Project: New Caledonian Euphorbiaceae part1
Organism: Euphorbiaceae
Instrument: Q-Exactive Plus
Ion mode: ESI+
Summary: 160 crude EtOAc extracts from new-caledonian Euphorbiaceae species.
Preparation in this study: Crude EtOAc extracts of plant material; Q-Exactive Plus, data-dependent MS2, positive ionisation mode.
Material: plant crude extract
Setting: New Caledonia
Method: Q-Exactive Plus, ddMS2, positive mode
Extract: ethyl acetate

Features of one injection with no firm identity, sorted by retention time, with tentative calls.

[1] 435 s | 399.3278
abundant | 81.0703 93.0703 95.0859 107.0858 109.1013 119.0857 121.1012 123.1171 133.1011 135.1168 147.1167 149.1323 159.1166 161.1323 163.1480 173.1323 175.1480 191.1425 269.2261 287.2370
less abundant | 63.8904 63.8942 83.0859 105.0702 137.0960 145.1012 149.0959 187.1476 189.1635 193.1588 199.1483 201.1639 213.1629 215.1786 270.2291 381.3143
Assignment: Fragments with one fitting formula: 173.1323 C13H17+, 163.1480 C12H19+, 161.1323 C12H17+, 149.0959 C10H13O+, 137.0960 C9H13O+, 119.0857 C9H11+, 109.1013 C8H13+, 107.0858 C8H11+, 105.0702 C8H9+, 95.0859 C7H11+, 93.0703 C7H9+, 83.0859 C6H11+, 81.0703 C6H9+. No formula scored well. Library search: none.

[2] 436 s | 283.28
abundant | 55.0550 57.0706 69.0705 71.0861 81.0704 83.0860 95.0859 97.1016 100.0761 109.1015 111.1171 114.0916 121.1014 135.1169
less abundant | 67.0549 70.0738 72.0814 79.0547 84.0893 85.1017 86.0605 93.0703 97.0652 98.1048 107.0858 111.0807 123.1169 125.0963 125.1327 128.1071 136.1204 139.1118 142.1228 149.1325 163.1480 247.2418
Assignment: Fragments with one fitting formula: 83.0860 C6H11+, 81.0704 C6H9+, 79.0547 C6H7+, 72.0814 C4H10N+, 71.0861 C5H11+, 69.0705 C5H9+, 67.0549 C5H7+. No formula scored well. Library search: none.

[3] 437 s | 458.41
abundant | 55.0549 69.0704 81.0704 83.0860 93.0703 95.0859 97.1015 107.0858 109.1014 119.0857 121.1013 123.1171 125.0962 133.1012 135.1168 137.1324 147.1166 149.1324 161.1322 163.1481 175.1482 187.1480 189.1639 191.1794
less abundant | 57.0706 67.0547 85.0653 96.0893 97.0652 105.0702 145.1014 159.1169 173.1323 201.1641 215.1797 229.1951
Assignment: Fragments with one fitting formula: 173.1323 C13H17+, 163.1481 C12H19+, 161.1322 C12H17+, 137.1324 C10H17+, 125.0962 C8H13O+, 119.0857 C9H11+, 109.1014 C8H13+, 107.0858 C8H11+, 105.0702 C8H9+, 97.1015 C7H13+, 97.0652 C6H9O+, 95.0859 C7H11+, 93.0703 C7H9+, 85.0653 C5H9O+, 83.0860 C6H11+, 81.0704 C6H9+, 69.0704 C5H9+, 67.0547 C5H7+. No formula scored well. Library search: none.

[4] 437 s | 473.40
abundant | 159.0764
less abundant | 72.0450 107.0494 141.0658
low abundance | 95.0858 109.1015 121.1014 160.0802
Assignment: Fragments with one fitting formula: 159.0764 C6H11N2O3+, 141.0658 C6H9N2O2+, 107.0494 C7H7O+, 72.0450 C3H6NO+. No formula scored well. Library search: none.

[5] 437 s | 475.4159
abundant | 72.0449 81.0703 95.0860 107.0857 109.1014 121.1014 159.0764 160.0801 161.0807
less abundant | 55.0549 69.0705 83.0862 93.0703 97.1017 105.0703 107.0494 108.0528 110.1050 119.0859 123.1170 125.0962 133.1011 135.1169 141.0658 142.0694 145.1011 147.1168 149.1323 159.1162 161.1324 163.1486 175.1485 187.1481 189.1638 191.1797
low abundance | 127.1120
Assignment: Fragments with one fitting formula: 163.1486 C12H19+, 161.1324 C12H17+, 159.0764 C6H11N2O3+, 141.0658 C6H9N2O2+, 125.0962 C8H13O+, 119.0859 C9H11+, 109.1014 C8H13+, 107.0857 C8H11+, 107.0494 C7H7O+, 105.0703 C8H9+, 97.1017 C7H13+, 95.0860 C7H11+, 93.0703 C7H9+, 83.0862 C6H11+, 81.0703 C6H9+, 72.0449 C3H6NO+, 69.0705 C5H9+. No formula scored well. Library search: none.

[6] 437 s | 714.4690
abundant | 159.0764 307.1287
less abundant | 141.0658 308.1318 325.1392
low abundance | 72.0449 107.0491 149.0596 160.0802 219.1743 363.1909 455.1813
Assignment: Fragments with one fitting formula: 159.0764 C6H11N2O3+, 141.0658 C6H9N2O2+. No formula scored well. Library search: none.

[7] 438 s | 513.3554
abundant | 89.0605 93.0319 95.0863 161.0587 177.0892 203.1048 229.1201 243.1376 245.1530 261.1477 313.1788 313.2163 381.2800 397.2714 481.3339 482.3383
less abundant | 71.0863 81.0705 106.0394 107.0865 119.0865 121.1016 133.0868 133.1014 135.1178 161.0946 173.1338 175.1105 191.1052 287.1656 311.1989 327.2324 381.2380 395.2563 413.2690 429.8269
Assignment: Fragments with one fitting formula: 81.0705 C6H9+. No formula scored well. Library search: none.

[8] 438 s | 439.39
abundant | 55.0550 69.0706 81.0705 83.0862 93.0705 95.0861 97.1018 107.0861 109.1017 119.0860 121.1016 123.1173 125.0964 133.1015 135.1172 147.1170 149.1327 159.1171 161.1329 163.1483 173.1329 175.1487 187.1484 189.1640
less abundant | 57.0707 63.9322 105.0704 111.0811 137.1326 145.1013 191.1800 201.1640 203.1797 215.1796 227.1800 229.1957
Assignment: Fragments with one fitting formula: 173.1329 C13H17+, 163.1483 C12H19+, 161.1329 C12H17+, 137.1326 C10H17+, 125.0964 C8H13O+, 119.0860 C9H11+, 111.0811 C7H11O+, 109.1017 C8H13+, 107.0861 C8H11+, 105.0704 C8H9+, 97.1018 C7H13+, 95.0861 C7H11+, 93.0705 C7H9+, 83.0862 C6H11+, 81.0705 C6H9+. No formula scored well. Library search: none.

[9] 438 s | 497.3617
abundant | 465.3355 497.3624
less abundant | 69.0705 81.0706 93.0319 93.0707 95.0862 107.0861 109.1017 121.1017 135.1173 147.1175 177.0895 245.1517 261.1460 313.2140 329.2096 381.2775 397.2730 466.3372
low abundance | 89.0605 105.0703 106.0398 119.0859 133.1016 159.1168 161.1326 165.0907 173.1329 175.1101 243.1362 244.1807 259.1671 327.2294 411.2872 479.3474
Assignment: Fragments with one fitting formula: 173.1329 C13H17+, 161.1326 C12H17+, 119.0859 C9H11+, 109.1017 C8H13+, 107.0861 C8H11+, 106.0398 C5H4N3+, 105.0703 C8H9+, 95.0862 C7H11+, 69.0705 C5H9+. No formula scored well. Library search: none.

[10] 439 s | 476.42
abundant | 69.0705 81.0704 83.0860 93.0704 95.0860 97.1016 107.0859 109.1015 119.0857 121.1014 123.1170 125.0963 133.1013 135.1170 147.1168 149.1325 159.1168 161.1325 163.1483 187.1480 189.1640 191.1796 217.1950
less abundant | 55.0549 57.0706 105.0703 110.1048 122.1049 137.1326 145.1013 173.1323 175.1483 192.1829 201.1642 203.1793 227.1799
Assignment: Fragments with one fitting formula: 173.1323 C13H17+, 163.1483 C12H19+, 161.1325 C12H17+, 137.1326 C10H17+, 125.0963 C8H13O+, 119.0857 C9H11+, 109.1015 C8H13+, 107.0859 C8H11+, 105.0703 C8H9+, 97.1016 C7H13+, 95.0860 C7H11+, 93.0704 C7H9+, 83.0860 C6H11+, 81.0704 C6H9+, 69.0705 C5H9+. No formula scored well. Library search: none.

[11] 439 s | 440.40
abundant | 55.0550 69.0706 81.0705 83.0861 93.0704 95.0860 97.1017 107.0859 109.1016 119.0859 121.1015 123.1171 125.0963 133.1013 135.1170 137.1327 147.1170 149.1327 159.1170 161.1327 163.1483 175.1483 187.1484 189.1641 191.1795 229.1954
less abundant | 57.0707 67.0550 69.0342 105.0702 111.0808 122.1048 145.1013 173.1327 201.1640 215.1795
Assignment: Fragments with one fitting formula: 173.1327 C13H17+, 163.1483 C12H19+, 161.1327 C12H17+, 137.1327 C10H17+, 125.0963 C8H13O+, 119.0859 C9H11+, 111.0808 C7H11O+, 109.1016 C8H13+, 107.0859 C8H11+, 105.0702 C8H9+, 97.1017 C7H13+, 95.0860 C7H11+, 93.0704 C7H9+, 83.0861 C6H11+, 81.0705 C6H9+, 69.0342 C4H5O+. No formula scored well. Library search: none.

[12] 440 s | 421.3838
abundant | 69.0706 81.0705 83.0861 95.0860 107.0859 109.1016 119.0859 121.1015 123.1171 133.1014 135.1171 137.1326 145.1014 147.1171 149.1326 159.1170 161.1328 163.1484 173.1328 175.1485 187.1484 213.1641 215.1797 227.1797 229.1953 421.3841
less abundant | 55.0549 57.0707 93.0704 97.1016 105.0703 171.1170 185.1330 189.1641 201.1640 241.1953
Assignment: Fragments with one fitting formula: 173.1328 C13H17+, 171.1170 C13H15+, 163.1484 C12H19+, 161.1328 C12H17+, 137.1326 C10H17+, 119.0859 C9H11+, 109.1016 C8H13+, 107.0859 C8H11+, 105.0703 C8H9+, 97.1016 C7H13+, 95.0860 C7H11+, 93.0704 C7H9+, 83.0861 C6H11+, 81.0705 C6H9+. No formula scored well. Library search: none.

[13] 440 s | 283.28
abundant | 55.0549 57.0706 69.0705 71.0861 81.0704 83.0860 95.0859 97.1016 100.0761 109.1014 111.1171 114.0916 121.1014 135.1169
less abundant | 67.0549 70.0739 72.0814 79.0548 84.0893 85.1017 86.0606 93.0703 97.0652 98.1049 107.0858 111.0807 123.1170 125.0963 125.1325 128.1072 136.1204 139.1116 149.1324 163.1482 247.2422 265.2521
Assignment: Fragments with one fitting formula: 83.0860 C6H11+, 81.0704 C6H9+, 79.0548 C6H7+, 72.0814 C4H10N+, 71.0861 C5H11+, 69.0705 C5H9+, 67.0549 C5H7+. No formula scored well. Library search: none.

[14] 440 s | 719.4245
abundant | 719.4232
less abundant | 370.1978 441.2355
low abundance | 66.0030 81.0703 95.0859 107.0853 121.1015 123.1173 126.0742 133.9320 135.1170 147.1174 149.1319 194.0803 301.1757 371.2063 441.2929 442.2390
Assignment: Fragments with one fitting formula: 95.0859 C7H11+, 81.0703 C6H9+. No formula scored well. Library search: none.

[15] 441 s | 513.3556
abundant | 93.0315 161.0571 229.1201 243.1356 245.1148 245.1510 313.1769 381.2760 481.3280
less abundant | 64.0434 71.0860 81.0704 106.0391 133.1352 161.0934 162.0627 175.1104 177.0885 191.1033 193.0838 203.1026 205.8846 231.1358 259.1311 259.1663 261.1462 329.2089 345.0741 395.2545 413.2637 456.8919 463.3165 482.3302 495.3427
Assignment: Fragments with one fitting formula: 81.0704 C6H9+, 71.0860 C5H11+. No formula scored well. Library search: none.
